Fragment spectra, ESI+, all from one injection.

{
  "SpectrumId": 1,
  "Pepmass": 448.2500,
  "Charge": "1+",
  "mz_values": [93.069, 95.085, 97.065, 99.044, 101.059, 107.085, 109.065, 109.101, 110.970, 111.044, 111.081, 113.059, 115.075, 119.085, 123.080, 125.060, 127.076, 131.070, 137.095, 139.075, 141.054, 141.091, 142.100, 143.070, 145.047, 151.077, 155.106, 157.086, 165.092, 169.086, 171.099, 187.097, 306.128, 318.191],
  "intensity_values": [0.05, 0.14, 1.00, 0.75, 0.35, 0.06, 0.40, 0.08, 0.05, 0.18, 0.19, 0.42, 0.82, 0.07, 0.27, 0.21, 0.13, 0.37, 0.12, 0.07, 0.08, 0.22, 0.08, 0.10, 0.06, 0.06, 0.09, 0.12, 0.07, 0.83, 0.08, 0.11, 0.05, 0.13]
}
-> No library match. Tentative formulas, best first: C25H38NO4S+, score 0.50. Small ions: 157.086 C8H13O3+, 155.106 C9H15O2+, 143.070 C7H11O3+, 141.091 C8H13O2+, 131.070 C6H11O3+, 127.076 C7H11O2+, 125.060 C7H9O2+, 123.080 C8H11O+, 119.085 C9H11+, 115.075 C6H11O2+, 113.059 C6H9O2+, 111.081 C7H11O+, 111.044 C6H7O2+, 109.101 C8H13+, 109.065 C7H9O+, 99.044 C5H7O2+, 97.065 C6H9O+, 95.085 C7H11+. RT 0.4 min.

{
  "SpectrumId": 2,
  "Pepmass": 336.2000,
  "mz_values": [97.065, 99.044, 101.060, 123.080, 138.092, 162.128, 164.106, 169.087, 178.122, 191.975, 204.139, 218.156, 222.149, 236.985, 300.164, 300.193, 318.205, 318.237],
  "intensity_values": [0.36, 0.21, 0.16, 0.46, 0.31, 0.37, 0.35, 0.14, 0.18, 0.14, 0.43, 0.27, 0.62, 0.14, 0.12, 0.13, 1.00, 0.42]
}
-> Ion formula probably C15H30NO7+. The call may need more than this one scan. RT 0.5 min.
Peaks:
  m/z 97.065 C6H9O+
  m/z 99.044 C5H7O2+
  m/z 101.060 C5H9O2+
  m/z 123.080 C8H11O+
  m/z 162.128 C11H16N+ (C4H14O7 lost)
  m/z 164.106 C10H14NO+ (C5H16O6 lost)
  m/z 178.122 C11H16NO+ (C4H14O6 lost)
  m/z 204.139 C13H18NO+ (C2H12O6 lost)
  m/z 222.149 C13H20NO2+ (C2H10O5 lost)

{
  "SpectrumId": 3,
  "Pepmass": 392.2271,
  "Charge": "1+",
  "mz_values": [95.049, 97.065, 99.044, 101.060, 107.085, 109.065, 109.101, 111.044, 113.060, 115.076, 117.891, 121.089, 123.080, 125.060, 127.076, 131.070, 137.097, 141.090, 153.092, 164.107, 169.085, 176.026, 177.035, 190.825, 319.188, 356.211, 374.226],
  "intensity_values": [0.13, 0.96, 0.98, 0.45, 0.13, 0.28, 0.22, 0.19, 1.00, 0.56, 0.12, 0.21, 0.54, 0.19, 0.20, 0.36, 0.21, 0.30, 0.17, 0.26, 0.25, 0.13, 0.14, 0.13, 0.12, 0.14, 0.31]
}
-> Ion formula probably C18H34NO8+. RT 0.5 min.
Peaks:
  m/z 95.049 C6H7O+
  m/z 97.065 C6H9O+
  m/z 99.044 C5H7O2+
  m/z 101.060 C5H9O2+
  m/z 107.085 C8H11+
  m/z 109.065 C7H9O+
  m/z 109.101 C8H13+
  m/z 111.044 C6H7O2+
  m/z 113.060 C6H9O2+
  m/z 115.076 C6H11O2+
  m/z 123.080 C8H11O+
  m/z 125.060 C7H9O2+
  m/z 127.076 C7H11O2+
  m/z 131.070 C6H11O3+
  m/z 137.097 C9H13O+
  m/z 141.090 C8H13O2+
  m/z 153.092 C9H13O2+
  m/z 164.107 C10H14NO+
  m/z 169.085 C9H13O3+

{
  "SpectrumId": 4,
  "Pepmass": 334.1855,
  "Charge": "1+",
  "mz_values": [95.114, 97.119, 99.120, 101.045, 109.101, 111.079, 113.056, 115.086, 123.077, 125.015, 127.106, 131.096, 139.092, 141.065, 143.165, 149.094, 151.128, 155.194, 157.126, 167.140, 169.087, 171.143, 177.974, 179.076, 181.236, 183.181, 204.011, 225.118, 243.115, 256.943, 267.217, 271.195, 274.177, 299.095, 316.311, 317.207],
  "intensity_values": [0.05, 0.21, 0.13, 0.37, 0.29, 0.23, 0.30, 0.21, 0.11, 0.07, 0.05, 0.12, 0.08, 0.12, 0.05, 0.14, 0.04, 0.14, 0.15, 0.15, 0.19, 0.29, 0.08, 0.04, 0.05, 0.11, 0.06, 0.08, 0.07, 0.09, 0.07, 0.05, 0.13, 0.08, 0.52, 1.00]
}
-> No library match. No confident formula. Small ions: 115.086 C5H11N2O+, 109.101 C8H13+. RT 0.6 min.

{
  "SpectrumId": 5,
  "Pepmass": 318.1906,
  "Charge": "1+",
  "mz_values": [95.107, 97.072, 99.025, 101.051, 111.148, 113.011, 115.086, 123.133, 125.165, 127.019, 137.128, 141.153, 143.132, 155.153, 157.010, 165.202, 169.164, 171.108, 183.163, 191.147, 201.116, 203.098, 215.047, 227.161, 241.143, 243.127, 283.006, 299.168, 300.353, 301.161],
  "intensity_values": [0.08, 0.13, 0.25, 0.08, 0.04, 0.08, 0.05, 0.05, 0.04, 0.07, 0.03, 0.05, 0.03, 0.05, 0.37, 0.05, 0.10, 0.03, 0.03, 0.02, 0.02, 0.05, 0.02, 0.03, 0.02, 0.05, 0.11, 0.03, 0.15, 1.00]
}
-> Composition C15H28NO6+; not identified further. This scan alone may not settle the call. RT 0.6 min.

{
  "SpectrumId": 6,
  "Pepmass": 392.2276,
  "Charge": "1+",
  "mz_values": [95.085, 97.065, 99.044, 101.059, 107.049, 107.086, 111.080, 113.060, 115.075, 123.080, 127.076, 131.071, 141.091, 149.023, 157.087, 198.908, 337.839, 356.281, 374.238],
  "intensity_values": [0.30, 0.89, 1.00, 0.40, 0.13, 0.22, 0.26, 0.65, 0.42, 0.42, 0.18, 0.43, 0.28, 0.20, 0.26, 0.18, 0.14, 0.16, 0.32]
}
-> Ion formula probably C18H34NO8+. RT 0.6 min.
Peaks:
  m/z 95.085 C7H11+
  m/z 97.065 C6H9O+
  m/z 99.044 C5H7O2+
  m/z 101.059 C5H9O2+
  m/z 107.049 C7H7O+
  m/z 107.086 C8H11+
  m/z 111.080 C7H11O+
  m/z 113.060 C6H9O2+
  m/z 115.075 C6H11O2+
  m/z 123.080 C8H11O+
  m/z 127.076 C7H11O2+
  m/z 131.071 C6H11O3+
  m/z 141.091 C8H13O2+
  m/z 149.023 C8H5O3+

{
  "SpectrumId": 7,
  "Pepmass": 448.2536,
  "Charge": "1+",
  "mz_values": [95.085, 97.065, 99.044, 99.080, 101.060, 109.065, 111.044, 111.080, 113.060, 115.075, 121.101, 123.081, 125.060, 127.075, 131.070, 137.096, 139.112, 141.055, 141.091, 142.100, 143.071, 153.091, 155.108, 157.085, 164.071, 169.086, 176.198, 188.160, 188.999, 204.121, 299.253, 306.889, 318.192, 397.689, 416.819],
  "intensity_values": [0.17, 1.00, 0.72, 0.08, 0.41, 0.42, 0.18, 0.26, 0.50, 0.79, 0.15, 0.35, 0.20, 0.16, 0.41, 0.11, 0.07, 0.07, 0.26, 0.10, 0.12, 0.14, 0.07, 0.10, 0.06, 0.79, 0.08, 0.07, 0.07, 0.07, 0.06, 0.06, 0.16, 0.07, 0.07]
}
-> Ion formula probably C21H38NO9+. RT 0.6 min.
Peaks:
  m/z 95.085 C7H11+
  m/z 97.065 C6H9O+
  m/z 99.044 C5H7O2+
  m/z 99.080 C6H11O+
  m/z 101.060 C5H9O2+
  m/z 109.065 C7H9O+
  m/z 111.044 C6H7O2+
  m/z 111.080 C7H11O+
  m/z 113.060 C6H9O2+
  m/z 115.075 C6H11O2+
  m/z 121.101 C9H13+
  m/z 123.081 C8H11O+
  m/z 125.060 C7H9O2+
  m/z 127.075 C7H11O2+
  m/z 131.070 C6H11O3+
  m/z 137.096 C9H13O+
  m/z 139.112 C9H15O+
  m/z 141.055 C7H9O3+
  m/z 141.091 C8H13O2+
  m/z 153.091 C9H13O2+
  m/z 157.085 C8H13O3+
  m/z 164.071 C9H10NO2+
  m/z 169.086 C9H13O3+
  m/z 318.192 C15H28NO6+ (C6H10O3 lost)

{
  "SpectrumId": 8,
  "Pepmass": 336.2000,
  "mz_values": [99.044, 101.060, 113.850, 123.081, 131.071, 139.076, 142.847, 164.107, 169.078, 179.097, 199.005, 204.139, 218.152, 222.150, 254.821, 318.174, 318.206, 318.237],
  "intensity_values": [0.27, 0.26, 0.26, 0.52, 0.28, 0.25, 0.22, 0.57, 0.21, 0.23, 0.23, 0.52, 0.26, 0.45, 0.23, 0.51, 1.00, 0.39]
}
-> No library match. No confident formula. Small ions: 139.076 C8H11O2+, 131.071 C6H11O3+, 123.081 C8H11O+, 101.060 C5H9O2+, 99.044 C5H7O2+. RT 0.7 min.

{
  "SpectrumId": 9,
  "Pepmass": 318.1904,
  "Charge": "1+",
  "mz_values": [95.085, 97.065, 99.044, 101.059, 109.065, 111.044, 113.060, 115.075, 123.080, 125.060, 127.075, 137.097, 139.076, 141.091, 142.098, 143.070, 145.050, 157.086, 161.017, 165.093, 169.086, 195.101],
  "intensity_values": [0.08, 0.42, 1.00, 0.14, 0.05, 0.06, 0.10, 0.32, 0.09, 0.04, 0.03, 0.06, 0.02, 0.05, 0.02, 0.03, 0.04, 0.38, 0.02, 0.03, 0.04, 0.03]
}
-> C15H28NO6+; most likely C15H24O6 as [M+NH4]+. No structure assigned. RT 0.8 min.
Structure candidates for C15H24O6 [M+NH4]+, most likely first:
  CC=COC1C(C2COC(C)(C)O2)OC2OC(C)(C)OC21 (0.11)
  none of these (0.89)
Peaks:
  m/z 95.085 C7H11+
  m/z 97.065 C6H9O+
  m/z 99.044 C5H7O2+
  m/z 101.059 C5H9O2+
  m/z 109.065 C7H9O+
  m/z 111.044 C6H7O2+
  m/z 113.060 C6H9O2+
  m/z 115.075 C6H11O2+
  m/z 123.080 C8H11O+ (C7H17NO5 lost)
  m/z 137.097 C9H13O+ (C6H15NO5 lost)
  m/z 141.091 C8H13O2+ (C7H15NO4 lost)
  m/z 145.050 C6H9O4+ (C9H19NO2 lost)
  m/z 157.086 C8H13O3+ (C7H15NO3 lost)
  m/z 169.086 C9H13O3+ (C6H15NO3 lost)

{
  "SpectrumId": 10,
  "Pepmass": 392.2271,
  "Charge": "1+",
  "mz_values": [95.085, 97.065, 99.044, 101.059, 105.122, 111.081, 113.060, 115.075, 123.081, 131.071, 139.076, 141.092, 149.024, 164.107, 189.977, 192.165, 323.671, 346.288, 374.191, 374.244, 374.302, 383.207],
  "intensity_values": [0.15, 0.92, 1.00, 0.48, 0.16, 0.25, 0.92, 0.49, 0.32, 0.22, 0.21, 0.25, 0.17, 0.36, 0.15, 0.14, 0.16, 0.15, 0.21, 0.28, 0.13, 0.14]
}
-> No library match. Tentative formulas, best first: C18H34NO8+, score 0.77. If right, neutral C18H30O8, [M+NH4]+. Under C18H34NO8+: assigned ions: 164.107 C10H14NO+, 149.024 C8H5O3+, 139.076 C8H11O2+, 131.071 C6H11O3+, 123.081 C8H11O+, 115.075 C6H11O2+, 113.060 C6H9O2+, 111.081 C7H11O+, 101.059 C5H9O2+, 99.044 C5H7O2+, 97.065 C6H9O+, 95.085 C7H11+. RT 0.8 min.

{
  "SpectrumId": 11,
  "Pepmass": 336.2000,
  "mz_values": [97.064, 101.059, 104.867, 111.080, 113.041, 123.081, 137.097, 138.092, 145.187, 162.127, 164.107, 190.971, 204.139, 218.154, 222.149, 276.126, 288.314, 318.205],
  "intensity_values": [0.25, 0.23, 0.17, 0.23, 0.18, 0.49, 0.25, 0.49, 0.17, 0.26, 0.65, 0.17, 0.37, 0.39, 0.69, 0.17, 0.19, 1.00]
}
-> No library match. No confident formula. Small ions: 164.107 C10H14NO+, 162.127 C11H16N+, 138.092 C8H12NO+, 137.097 C9H13O+, 123.081 C8H11O+. RT 0.9 min.

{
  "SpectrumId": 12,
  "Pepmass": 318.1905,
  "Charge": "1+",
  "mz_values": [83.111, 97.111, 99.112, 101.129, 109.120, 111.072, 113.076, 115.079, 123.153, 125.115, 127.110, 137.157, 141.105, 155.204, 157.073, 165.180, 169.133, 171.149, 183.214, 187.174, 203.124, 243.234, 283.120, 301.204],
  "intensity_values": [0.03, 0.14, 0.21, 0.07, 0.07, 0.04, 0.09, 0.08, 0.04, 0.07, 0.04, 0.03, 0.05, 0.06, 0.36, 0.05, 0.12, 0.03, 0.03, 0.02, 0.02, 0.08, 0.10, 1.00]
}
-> Composition C15H28NO6+; not identified further. This scan alone may not settle the call. Some main peaks are unassigned, so the spectrum may be mixed. RT 1.0 min.

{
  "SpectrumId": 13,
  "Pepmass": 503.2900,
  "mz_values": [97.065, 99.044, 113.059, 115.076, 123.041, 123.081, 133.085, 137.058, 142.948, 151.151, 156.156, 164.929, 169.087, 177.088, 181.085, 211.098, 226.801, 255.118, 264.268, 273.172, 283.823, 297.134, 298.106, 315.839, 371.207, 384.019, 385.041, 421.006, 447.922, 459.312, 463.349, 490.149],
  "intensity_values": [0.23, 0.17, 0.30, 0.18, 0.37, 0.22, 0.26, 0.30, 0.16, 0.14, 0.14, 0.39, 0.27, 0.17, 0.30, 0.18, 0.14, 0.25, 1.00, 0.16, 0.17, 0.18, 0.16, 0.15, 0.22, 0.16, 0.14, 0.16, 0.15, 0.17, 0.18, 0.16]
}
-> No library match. No confident formula. Small ions: 169.087 C9H13O3+, 123.081 C8H11O+, 115.076 C6H11O2+, 99.044 C5H7O2+, 97.065 C6H9O+. RT 1.0 min.

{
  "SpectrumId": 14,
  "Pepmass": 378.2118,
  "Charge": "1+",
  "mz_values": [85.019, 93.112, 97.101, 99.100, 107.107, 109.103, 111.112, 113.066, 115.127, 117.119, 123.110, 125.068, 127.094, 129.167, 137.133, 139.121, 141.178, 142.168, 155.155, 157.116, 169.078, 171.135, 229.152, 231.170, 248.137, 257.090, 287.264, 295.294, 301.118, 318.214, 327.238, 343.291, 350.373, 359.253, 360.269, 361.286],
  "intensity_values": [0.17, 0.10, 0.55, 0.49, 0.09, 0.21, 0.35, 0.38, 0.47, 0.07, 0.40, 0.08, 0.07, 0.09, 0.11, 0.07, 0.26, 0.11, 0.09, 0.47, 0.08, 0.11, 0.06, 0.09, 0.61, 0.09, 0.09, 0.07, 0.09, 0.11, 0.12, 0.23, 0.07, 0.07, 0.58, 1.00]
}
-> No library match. No confident formula. Small ions: 137.133 C10H17+, 97.101 C7H13+. RT 1.1 min.

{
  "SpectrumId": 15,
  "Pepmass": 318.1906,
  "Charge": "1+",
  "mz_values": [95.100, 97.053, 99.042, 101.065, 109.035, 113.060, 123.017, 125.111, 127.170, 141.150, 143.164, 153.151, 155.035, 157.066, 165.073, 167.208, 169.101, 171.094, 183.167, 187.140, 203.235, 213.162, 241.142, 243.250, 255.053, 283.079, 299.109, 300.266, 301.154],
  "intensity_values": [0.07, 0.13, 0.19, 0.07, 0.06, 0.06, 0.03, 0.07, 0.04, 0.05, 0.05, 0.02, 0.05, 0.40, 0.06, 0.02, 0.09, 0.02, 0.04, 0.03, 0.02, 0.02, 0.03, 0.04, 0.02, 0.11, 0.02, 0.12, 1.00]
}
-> Composition C15H28NO6+; not identified further. This scan alone may not settle the call. RT 1.1 min.

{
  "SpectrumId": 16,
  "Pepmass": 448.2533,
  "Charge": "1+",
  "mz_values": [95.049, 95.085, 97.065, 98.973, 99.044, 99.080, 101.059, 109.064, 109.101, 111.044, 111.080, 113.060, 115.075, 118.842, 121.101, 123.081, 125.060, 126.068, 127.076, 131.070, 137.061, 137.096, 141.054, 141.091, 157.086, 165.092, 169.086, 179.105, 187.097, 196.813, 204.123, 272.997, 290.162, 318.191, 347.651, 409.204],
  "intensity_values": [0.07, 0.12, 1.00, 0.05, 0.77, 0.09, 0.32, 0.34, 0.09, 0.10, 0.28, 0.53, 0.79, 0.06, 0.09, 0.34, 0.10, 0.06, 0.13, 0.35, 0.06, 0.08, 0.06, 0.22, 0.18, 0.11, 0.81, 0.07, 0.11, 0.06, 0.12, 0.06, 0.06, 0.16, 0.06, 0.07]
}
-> Ion formula probably C21H38NO9+. RT 1.2 min.
Peaks:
  m/z 95.049 C6H7O+
  m/z 95.085 C7H11+
  m/z 97.065 C6H9O+
  m/z 99.044 C5H7O2+
  m/z 99.080 C6H11O+
  m/z 101.059 C5H9O2+
  m/z 109.064 C7H9O+
  m/z 109.101 C8H13+
  m/z 111.044 C6H7O2+
  m/z 111.080 C7H11O+
  m/z 113.060 C6H9O2+
  m/z 115.075 C6H11O2+
  m/z 121.101 C9H13+
  m/z 123.081 C8H11O+
  m/z 125.060 C7H9O2+
  m/z 127.076 C7H11O2+
  m/z 131.070 C6H11O3+
  m/z 137.096 C9H13O+
  m/z 141.091 C8H13O2+
  m/z 157.086 C8H13O3+
  m/z 165.092 C10H13O2+
  m/z 169.086 C9H13O3+
  m/z 187.097 C9H15O4+
  m/z 204.123 C9H18NO4+
  m/z 318.191 C15H28NO6+ (C6H10O3 lost)

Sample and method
Source: Homo sapiens
MS platform: LTQ Orbitrap Velos
This injection: treatment: mock infection (no virus); extract: chloroform/methanol lipid phase (MPLEx); material: hepatocarcinoma cell line cells; method: lipidomics LC-MS/MS positive mode, LTQ Orbitrap Velos; time: 72 h
Project: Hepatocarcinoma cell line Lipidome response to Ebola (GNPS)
